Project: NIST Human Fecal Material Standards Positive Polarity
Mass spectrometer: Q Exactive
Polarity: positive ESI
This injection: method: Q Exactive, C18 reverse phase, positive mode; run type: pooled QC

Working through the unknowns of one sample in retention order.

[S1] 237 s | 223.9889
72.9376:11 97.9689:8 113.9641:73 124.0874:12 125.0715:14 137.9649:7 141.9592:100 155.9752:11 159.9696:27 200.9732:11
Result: Likely inorganic or metal-containing ion.

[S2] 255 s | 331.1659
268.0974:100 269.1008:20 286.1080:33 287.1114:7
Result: Likely Coumarin 314, CCOC(=O)c1cc2cc3c4c(c2oc1=O)CCCN4CCC3 (C18H19NO4, [M+NH4]+). Class: Coumarins and derivatives.
Fragment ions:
268.0974: C16H14NO3+ from *C(=O)c1cc2cc3c4c(c2oc1=O)CCCN4CCC3
286.1080: C16H16NO4+ (C2H7N lost)
Ranked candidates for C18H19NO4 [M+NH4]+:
Coumarin 314, CCOC(=O)c1cc2cc3c4c(c2oc1=O)CCCN4CCC3, p=0.87
something else, p=0.13

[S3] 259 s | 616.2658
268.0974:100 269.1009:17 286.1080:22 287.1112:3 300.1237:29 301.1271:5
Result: Unassigned.

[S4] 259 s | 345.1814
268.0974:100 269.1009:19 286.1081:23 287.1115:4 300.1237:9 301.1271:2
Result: Best ion formula, uncertain: C19H25N2O4+.
Fragment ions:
268.0974: C16H14NO3+ (C3H11NO lost)
286.1081: C16H16NO4+ (C3H9N lost)
300.1237: C17H18NO4+ (C2H7N lost)
Ranked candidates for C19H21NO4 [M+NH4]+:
CCCOC(=O)c1cccc(N2C(=O)C3C4CCC(C4)C3C2=O)c1, p=0.12
CC(C)OC(=O)c1cccc(N2C(=O)C3C4CCC(C4)C3C2=O)c1, p=0.08
CC(C)OC(=O)c1cc2cc3c4c(c2oc1=O)CCCN4CCC3, p=0.04
something else, p=0.76

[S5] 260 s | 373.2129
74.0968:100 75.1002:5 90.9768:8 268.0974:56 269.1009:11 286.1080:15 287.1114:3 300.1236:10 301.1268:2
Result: Tentative formulas, best first: C21H29N2O4+ (score 0.34, explains 46%). Fragments with one fitting formula: 74.0968 C4H12N+.

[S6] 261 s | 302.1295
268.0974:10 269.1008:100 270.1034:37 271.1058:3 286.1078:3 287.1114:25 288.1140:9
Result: Best ion formula, uncertain: C19H16N3O+. Much of the strong signal is not assigned to this ion.

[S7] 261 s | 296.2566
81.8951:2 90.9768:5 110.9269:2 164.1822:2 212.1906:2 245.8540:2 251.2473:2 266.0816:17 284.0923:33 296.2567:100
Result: Ion formula C16H35NNaO2+; adduct and structure open. This ion alone may not settle the call.

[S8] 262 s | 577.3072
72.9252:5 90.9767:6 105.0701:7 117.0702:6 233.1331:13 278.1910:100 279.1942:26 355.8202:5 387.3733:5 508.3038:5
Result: Fragments with one fitting formula: 117.0702 C9H9+, 105.0701 C8H9+.
